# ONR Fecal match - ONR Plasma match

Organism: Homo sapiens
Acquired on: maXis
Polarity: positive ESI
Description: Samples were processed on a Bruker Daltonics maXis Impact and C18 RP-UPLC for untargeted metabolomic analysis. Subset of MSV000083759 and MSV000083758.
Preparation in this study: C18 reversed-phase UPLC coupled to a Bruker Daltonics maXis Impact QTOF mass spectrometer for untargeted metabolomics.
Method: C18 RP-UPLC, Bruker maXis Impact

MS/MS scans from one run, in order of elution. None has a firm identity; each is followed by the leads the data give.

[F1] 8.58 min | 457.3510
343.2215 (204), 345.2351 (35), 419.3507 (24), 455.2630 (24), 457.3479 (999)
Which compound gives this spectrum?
Tentative composition C26H49O6+. A better scan would help confirm this.

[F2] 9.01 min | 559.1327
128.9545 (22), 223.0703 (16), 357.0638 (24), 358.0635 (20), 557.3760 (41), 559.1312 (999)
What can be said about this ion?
Likely siloxane background ion. A better scan would help confirm this.

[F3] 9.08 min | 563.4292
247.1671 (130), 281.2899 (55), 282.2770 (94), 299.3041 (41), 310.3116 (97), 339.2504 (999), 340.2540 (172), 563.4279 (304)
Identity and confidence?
C32H60NaO6+; most likely C32H60O6 as [M+Na]+. No structure assigned. A better scan would help confirm this.

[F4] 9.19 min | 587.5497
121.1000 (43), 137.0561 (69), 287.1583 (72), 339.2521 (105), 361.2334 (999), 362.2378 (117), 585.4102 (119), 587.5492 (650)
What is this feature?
Tentative composition C36H72N2NaO2+. Another ion of the same compound would help confirm this. Much of the strong signal is not assigned to this ion.

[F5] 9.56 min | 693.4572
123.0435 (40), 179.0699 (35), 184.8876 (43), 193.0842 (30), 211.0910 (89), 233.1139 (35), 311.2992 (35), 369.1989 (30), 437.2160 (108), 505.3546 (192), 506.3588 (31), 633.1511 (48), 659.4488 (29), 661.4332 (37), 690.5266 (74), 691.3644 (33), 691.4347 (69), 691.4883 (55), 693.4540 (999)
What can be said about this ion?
Tentative composition C37H66NaO10+. A better scan would help confirm this.

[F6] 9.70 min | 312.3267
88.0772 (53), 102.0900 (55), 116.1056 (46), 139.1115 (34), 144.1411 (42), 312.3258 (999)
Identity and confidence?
C20H42NO+; most likely C20H41NO as [M+H]+. No structure assigned.
Peaks:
  102.0900: C5H12NO+
  116.1056: C6H14NO+
  139.1115: C9H15O+
  312.3258: precursor

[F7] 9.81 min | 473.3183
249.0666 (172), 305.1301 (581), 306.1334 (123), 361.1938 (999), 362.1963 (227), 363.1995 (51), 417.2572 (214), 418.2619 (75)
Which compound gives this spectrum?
C29H46O3P+; most likely C29H45O3P as [M+H]+. No structure assigned.

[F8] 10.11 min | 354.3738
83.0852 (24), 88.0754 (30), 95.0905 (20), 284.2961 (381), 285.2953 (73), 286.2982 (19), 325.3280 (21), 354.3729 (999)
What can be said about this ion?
Fragments with one fitting formula: 88.0754 C4H10NO+, 83.0852 C6H11+.

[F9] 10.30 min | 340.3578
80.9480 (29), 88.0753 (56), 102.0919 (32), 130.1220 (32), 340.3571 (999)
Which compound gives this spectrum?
Tentatively Docosanamide, CCCCCCCCCCCCCCCCCCCCCC(N)=O or a related isomer (C22H45NO, [M+H]+). A better scan would help confirm this.
Structure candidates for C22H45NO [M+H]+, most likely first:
  Docosanamide, CCCCCCCCCCCCCCCCCCCCCC(N)=O, p=52%
  none of these, p=48%
Peaks:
  88.0753: C4H10NO+
  102.0919: C5H12NO+
  130.1220: C7H16NO+
  340.3571: precursor

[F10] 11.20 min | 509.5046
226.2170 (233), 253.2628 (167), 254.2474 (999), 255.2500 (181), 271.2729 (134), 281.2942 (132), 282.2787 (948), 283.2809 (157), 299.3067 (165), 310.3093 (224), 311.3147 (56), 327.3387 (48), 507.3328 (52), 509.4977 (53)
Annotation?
Tentatively N-[2-(tetradecanoylamino)ethyl]hexadecanamide, CCCCCCCCCCCCCCCC(=O)NCCNC(=O)CCCCCCCCCCCCC or a related isomer (C32H64N2O2, [M+H]+). Likely class: Fatty Acyls.
Structure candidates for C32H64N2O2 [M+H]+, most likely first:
  N-[2-(tetradecanoylamino)ethyl]hexadecanamide, CCCCCCCCCCCCCCCC(=O)NCCNC(=O)CCCCCCCCCCCCC, p=50%
  none of these, p=50%
Peaks:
  253.2628: C16H33N2+
  254.2474: C16H32NO+
  271.2729: C16H35N2O+
  281.2942: C18H37N2+
  282.2787: C18H36NO+
  310.3093: C20H40NO+
  509.4977: precursor

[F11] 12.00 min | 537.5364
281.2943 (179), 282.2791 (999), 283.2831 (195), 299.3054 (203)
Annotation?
Tentatively N-[2-(hexadecanoylamino)ethyl]hexadecanamide, CCCCCCCCCCCCCCCC(=O)NCCNC(=O)CCCCCCCCCCCCCCC or a related isomer (C34H68N2O2, [M+H]+). Likely class: Fatty Acyls.
Structure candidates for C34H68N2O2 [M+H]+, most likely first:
  N-[2-(hexadecanoylamino)ethyl]hexadecanamide, CCCCCCCCCCCCCCCC(=O)NCCNC(=O)CCCCCCCCCCCCCCC, p=55%
  none of these, p=45%
Peaks:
  281.2943: C18H37N2+
  282.2791: C18H36NO+
  299.3054: C18H39N2O+

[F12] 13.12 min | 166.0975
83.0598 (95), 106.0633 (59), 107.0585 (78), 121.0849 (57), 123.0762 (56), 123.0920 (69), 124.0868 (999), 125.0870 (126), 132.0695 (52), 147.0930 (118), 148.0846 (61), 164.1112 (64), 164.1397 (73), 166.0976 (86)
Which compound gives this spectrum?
C8H12N3O+; most likely C8H11N3O as [M+H]+. No structure assigned. A better scan would help confirm this.
Peaks:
  83.0598: C4H7N2+ (C4H5NO lost)
  106.0633: C7H8N+ (CH4N2O lost)
  107.0585: C6H7N2+ (C2H5NO lost)
  123.0920: C7H11N2+ (HNCO lost)
  124.0868: C6H10N3+ (C2H2O lost)
  166.0976: precursor

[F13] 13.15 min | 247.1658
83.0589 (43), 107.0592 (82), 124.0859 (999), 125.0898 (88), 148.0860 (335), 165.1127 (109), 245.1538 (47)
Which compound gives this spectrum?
Tentative composition C12H19N6+.
Peaks:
  83.0589: C4H7N2+
  107.0592: C6H7N2+
  124.0859: C6H10N3+
  148.0860: C8H10N3+ (C4H9N3 lost)
  165.1127: C8H13N4+ (C4H6N2 lost)

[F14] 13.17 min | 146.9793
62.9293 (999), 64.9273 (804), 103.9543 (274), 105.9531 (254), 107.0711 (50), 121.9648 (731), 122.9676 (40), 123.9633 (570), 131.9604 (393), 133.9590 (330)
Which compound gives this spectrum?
Likely inorganic or metal-containing ion.

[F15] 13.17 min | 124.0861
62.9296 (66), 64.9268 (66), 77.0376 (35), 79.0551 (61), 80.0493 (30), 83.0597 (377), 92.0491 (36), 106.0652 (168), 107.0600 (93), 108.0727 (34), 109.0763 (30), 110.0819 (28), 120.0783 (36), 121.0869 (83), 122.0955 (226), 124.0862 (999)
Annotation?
Ion formula C6H10N3+; adduct and structure open.

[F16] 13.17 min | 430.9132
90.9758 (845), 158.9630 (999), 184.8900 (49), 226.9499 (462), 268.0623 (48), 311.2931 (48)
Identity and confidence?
Reads as salt cluster ion (C6H6O12Na7+).

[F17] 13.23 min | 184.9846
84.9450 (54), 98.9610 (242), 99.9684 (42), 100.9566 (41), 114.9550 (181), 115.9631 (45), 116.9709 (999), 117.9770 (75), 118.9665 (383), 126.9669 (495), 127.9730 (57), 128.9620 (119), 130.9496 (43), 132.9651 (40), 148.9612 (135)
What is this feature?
Likely inorganic or metal-containing ion.

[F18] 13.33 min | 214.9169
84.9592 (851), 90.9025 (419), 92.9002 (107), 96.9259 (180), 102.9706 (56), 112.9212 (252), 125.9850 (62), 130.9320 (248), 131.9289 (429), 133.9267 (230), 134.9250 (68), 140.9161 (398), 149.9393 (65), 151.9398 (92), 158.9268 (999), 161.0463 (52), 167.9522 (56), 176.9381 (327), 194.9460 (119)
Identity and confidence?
Likely inorganic or metal-containing ion.

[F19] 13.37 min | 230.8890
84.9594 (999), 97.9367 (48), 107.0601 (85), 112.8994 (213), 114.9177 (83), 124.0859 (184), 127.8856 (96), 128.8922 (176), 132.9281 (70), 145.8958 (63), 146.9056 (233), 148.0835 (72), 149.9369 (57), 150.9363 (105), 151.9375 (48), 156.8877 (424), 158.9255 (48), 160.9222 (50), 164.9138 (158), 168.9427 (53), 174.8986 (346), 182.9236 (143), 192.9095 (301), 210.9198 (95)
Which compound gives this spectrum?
Likely inorganic or metal-containing ion.

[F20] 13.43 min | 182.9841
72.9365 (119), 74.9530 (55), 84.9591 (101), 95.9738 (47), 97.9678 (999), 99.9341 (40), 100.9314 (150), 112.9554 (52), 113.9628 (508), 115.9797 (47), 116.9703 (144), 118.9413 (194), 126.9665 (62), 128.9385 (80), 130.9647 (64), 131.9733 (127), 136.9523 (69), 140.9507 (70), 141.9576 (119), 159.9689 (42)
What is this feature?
Likely inorganic or metal-containing ion.
